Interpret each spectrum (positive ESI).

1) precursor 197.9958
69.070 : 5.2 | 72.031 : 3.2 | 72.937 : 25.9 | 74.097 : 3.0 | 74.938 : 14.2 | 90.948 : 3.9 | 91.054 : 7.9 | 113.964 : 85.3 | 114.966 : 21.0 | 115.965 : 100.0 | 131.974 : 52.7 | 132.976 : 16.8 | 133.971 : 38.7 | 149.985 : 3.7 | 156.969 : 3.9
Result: Reads as inorganic or metal-containing ion. It comes off at 161 s.

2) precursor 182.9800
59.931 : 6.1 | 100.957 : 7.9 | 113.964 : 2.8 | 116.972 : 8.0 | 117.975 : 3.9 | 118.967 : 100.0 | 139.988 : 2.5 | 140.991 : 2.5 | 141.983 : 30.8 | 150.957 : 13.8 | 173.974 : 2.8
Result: Reads as inorganic or metal-containing ion. It comes off at 206 s.

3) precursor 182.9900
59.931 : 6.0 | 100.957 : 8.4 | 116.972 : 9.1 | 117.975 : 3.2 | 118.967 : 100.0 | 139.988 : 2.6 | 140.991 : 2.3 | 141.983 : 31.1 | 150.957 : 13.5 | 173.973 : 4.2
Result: Reads as inorganic or metal-containing ion. It comes off at 194 s.

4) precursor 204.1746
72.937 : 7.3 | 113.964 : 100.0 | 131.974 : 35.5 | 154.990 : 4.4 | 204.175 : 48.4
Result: Ion formula probably C14H22N+. A better scan would help confirm this. Some main peaks are unassigned, so the spectrum may be mixed. It comes off at 186 s.

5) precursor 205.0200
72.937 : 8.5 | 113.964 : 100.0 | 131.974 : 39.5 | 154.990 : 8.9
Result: Reads as inorganic or metal-containing ion. It comes off at 163 s.

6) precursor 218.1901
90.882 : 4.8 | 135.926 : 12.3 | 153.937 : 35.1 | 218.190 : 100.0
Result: Ion formula probably C15H24N+. A better scan would help confirm this. It comes off at 169 s.

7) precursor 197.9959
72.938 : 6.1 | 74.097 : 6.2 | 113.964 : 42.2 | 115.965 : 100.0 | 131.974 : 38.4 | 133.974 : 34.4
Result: Reads as inorganic or metal-containing ion. It comes off at 198 s.

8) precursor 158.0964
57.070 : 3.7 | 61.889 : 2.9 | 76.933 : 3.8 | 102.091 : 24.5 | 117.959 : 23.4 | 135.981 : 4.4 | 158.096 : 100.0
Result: Reads as inorganic or metal-containing ion. A better scan would help confirm this. It comes off at 166 s.

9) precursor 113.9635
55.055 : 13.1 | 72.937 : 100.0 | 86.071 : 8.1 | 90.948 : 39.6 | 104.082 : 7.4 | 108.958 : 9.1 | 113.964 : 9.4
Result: Probably not a sample metabolite as such: iron adduct ion, FeC2H4NO+. It comes off at 168 s.

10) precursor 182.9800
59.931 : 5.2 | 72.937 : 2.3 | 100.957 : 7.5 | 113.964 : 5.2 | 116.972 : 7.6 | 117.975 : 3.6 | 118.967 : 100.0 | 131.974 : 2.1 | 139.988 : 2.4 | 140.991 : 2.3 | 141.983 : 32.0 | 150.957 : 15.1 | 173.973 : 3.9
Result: Reads as inorganic or metal-containing ion. It comes off at 173 s.

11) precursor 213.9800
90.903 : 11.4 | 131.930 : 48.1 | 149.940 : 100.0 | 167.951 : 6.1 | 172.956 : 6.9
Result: Reads as inorganic or metal-containing ion. It comes off at 163 s.

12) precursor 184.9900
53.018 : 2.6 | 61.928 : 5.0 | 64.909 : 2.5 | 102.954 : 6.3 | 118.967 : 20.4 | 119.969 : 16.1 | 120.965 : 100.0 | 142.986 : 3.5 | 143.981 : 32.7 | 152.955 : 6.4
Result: Reads as inorganic or metal-containing ion. It comes off at 329 s.

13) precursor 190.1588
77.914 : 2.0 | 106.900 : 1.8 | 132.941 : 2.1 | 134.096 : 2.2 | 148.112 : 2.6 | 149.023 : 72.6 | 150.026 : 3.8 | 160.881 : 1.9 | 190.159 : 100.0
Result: The ion is C13H20N+. A better scan would help confirm this. It comes off at 171 s.

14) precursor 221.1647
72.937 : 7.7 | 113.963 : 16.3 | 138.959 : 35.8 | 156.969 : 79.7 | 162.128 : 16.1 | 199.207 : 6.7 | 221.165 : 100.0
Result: Reads as inorganic or metal-containing ion. It comes off at 175 s.

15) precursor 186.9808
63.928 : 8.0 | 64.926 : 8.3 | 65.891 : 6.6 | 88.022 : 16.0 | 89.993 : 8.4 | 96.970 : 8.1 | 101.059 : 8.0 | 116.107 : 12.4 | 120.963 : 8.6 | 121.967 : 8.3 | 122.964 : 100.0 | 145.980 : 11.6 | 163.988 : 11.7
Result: Reads as inorganic or metal-containing ion. A better scan would help confirm this. It comes off at 191 s.

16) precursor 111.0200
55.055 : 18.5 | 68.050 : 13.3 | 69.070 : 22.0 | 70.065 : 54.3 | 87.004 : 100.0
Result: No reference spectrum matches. No confident formula. It comes off at 167 s.

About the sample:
Acquired on: Q Exactive
Run type: blank
Method: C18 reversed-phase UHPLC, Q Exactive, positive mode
Dataset: SEED - Rat Cecum
Repository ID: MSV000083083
